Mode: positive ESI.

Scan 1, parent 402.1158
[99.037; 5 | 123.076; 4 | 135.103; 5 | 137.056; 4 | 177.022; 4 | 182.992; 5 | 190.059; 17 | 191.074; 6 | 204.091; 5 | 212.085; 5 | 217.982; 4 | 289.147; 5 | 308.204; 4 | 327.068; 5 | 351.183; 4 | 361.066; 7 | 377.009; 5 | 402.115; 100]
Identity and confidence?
Formula: undetermined. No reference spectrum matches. Observed at 186 s.
